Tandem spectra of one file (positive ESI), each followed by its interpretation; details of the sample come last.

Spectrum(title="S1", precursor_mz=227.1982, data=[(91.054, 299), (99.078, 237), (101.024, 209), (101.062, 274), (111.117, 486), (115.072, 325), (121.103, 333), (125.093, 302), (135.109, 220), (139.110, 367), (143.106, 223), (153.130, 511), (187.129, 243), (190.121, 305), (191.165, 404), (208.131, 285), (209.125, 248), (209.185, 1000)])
Composition C14H27O2+; not identified further. This scan alone may not settle the call. RT = 391 s

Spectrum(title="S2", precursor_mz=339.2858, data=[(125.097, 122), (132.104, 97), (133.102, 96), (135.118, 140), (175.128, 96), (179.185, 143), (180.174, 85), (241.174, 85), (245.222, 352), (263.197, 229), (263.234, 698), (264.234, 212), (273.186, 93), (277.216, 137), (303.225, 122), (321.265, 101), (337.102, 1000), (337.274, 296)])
Composition C21H39O3+; not identified further. This scan alone may not settle the call. Some main peaks are unassigned, so the spectrum may be mixed. RT = 391 s

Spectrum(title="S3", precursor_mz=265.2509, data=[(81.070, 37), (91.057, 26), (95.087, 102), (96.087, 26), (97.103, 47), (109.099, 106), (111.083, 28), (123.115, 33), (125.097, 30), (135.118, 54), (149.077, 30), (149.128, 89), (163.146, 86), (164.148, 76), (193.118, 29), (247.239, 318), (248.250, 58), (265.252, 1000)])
Composition C18H33O+; not identified further. This scan alone may not settle the call. RT = 392 s

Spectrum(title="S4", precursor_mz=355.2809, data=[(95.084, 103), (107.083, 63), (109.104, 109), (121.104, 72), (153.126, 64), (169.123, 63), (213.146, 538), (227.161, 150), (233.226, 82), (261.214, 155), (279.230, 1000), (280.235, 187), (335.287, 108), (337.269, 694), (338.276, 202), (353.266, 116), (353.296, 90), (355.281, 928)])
Best ion formula, uncertain: C21H39O4+. This scan alone may not settle the call. RT = 393 s

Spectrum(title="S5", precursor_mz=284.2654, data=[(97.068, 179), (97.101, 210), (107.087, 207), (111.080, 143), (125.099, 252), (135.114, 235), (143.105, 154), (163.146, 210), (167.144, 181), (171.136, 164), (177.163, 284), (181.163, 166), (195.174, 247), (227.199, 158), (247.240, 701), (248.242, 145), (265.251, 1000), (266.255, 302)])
Best ion formula, uncertain: C18H35O2+. What was isolated is the M+1 isotope of that ion. RT = 394 s

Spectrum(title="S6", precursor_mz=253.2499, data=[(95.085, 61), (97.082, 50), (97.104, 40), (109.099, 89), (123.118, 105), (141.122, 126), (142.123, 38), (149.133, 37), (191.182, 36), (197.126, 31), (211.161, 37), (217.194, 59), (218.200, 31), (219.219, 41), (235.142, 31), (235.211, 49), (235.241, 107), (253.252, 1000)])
Best ion formula, uncertain: C17H33O+. This scan alone may not settle the call. RT = 400 s

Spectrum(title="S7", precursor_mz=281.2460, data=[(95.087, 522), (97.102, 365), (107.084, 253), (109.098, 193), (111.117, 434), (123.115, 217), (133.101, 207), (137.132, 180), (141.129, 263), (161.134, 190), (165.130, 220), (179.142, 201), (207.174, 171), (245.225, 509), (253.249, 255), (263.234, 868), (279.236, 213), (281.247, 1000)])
Composition C18H33O2+; not identified further. RT = 401 s.
Peaks:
  281.247 C18H33O2+ (precursor)
  245.225 C18H29+ (loss of 2 H2O)
  207.174 C14H23O+ (loss of C4H10O)
  179.142 C12H19O+ (loss of C6H14O)
  141.129 C9H17O+ (loss of C9H16O)
  137.132 C10H17+ (loss of C8H16O2)
  133.101 C10H13+ (loss of C8H20O2)
  123.115 C9H15+ (loss of C9H18O2)
  111.117 C8H15+ (loss of C10H18O2)
  97.102 C7H13+ (loss of C11H20O2)
  95.087 C7H11+ (loss of C11H22O2)

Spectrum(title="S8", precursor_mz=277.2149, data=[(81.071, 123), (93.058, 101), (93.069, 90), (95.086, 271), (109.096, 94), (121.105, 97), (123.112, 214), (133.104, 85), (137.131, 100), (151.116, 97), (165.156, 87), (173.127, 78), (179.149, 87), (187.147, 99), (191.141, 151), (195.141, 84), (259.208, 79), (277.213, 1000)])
Best ion formula, uncertain: C18H29O2+. RT = 404 s

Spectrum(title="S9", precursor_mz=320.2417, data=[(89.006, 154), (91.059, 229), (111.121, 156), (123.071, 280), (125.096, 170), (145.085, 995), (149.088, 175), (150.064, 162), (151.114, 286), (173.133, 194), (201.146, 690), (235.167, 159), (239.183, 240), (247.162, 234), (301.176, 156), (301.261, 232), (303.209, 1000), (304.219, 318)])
Composition C16H34NO5+; not identified further. This scan alone may not settle the call. Some main peaks are unassigned, so the spectrum may be mixed. RT = 405 s

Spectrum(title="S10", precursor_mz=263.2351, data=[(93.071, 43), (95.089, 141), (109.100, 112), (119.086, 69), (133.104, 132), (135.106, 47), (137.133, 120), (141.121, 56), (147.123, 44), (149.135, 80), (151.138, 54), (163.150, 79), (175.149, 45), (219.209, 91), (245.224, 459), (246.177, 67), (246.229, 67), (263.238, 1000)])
Best ion formula, uncertain: C18H31O+. RT = 405 s

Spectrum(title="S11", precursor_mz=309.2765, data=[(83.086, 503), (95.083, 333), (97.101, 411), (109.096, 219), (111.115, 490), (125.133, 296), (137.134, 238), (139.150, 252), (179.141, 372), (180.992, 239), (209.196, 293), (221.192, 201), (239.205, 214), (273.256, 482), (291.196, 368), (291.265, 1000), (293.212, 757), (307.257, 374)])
Composition C20H37O2+; not identified further. Some main peaks are unassigned, so the spectrum may be mixed. RT = 406 s

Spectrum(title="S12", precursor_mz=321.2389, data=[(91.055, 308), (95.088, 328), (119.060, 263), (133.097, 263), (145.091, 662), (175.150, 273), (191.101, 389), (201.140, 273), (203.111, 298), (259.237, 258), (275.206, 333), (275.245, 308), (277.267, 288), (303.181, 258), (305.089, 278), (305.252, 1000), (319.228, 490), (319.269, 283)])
Best ion formula, uncertain: C18H34NaO3+. This ion alone may not settle the call. Some main peaks are unassigned, so the spectrum may be mixed. RT = 408 s

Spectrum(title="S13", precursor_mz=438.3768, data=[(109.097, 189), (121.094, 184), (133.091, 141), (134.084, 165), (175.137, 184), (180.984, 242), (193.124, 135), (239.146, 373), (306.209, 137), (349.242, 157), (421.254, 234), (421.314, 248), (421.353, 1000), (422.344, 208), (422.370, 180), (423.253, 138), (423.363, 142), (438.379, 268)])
Best ion formula, uncertain: C23H52NO6+. This scan alone may not settle the call. Some main peaks are unassigned, so the spectrum may be mixed. RT = 409 s

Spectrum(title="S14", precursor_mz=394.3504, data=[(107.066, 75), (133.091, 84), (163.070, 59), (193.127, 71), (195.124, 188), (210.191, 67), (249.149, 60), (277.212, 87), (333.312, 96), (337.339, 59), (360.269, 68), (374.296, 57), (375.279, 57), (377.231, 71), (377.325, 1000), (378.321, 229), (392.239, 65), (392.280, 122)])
Composition C21H48NO5+; not identified further. Class: Organooxygen compounds. This scan alone may not settle the call. RT = 409 s.
Peaks:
  378.321 C20H44NO5+ (loss of CH4)
  377.325 C21H45O5+ (loss of NH3)
  195.124 C8H19O5+ (loss of C13H29N)

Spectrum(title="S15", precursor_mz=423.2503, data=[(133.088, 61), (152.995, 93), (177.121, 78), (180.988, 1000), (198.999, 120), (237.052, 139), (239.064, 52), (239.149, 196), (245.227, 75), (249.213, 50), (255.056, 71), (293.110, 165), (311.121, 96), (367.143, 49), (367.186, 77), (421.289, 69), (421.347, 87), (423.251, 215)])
Best ion formula, uncertain: C20H40O7P+. RT = 410 s.
Possible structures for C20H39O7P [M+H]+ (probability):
  dibutyl 2-dibutoxyphosphorylbutanedioate, CCCCOC(=O)CC(C(=O)OCCCC)P(=O)(OCCCC)OCCCC: 31%
  4-[bis(2-ethylhexoxy)phosphoryloxy]-3-oxobutanoic acid, CCCCC(CC)COP(=O)(OCC(=O)CC(=O)O)OCC(CC)CCCC: 3%
  something else: 66%
Peaks:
  423.251 C20H40O7P+ (precursor)
  367.186 C16H32O7P+ (loss of C4H8)
  245.227 C18H29+ (loss of C2H11O7P)
  237.052 C8H14O6P+ (loss of C12H26O)
  198.999 C4H8O7P+
  180.988 C4H6O6P+
  152.995 C3H6O5P+

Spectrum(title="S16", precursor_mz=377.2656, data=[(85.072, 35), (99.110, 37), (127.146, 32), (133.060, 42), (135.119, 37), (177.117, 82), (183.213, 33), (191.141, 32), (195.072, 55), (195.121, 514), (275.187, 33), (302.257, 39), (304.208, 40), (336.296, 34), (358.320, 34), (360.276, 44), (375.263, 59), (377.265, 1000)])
Best ion formula, uncertain: C21H38NaO4+. This ion alone may not settle the call. RT = 411 s

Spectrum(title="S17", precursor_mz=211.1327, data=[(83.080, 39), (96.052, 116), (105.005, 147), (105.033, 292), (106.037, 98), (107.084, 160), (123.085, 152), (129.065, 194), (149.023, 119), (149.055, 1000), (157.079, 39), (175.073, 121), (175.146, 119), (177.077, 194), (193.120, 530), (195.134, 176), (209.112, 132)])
Best ion formula, uncertain: C12H19O3+. The call may need more than this one scan. Some main peaks are unassigned, so the spectrum may be mixed. RT = 412 s

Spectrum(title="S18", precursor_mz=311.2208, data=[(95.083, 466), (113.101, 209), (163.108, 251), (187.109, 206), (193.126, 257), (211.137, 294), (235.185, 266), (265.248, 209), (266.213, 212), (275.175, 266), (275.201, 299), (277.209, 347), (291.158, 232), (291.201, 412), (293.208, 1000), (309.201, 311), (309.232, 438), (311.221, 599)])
Best ion formula, uncertain: C18H31O4+. Some main peaks are unassigned, so the spectrum may be mixed. RT = 413 s

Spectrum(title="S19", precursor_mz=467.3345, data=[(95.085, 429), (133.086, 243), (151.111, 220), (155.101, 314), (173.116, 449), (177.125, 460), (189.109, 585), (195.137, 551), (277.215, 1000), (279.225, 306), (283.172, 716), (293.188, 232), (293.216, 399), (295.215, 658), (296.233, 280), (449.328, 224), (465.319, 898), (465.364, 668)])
Losses from the precursor: H2O to 449.328. RT = 413 s

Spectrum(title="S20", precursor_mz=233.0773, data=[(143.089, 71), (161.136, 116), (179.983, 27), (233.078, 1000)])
Best ion formula, uncertain: C11H14NaO4+. This scan alone may not settle the call. RT = 413 s

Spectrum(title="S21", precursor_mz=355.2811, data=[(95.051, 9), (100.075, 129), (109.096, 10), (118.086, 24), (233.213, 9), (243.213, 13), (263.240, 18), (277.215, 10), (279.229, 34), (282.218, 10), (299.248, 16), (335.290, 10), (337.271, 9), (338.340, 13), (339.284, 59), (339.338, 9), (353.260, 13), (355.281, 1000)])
Best ion formula, uncertain: C21H39O4+. This scan alone may not settle the call. RT = 415 s

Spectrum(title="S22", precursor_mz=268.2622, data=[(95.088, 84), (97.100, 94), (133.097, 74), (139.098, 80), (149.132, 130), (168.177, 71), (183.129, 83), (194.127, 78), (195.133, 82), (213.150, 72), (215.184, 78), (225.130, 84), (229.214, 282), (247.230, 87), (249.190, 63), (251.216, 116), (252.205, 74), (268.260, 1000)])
Low-mass fragments fit 97.100 C7H13+. RT = 416 s

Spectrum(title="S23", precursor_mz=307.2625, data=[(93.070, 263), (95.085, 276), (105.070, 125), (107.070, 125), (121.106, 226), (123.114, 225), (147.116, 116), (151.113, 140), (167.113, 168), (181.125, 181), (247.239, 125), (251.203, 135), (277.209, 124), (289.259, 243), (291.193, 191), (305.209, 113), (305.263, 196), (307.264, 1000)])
Best ion formula, uncertain: C20H35O2+. RT = 416 s

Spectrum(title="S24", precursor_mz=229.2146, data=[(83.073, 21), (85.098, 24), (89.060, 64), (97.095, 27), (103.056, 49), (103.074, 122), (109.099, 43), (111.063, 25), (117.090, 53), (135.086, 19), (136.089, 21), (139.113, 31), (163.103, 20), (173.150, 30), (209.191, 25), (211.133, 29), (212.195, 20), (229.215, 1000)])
Best ion formula, uncertain: C14H29O2+. RT = 417 s

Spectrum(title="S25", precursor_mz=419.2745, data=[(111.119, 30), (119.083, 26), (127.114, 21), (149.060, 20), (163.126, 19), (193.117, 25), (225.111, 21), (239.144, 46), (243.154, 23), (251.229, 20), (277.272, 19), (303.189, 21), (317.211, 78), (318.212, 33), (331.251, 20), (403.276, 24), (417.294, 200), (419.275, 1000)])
Best ion formula, uncertain: C23H40NaO5+. This ion alone may not settle the call. RT = 418 s

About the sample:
Organism or sample type: Homo sapiens
MS platform: maXis
This injection: material: skin swab; treatment: decomposition of donor body outdoors; method: reverse phase C18, positive ESI, maXis II; clinical group: deceased; extract: 80% methanol
Title: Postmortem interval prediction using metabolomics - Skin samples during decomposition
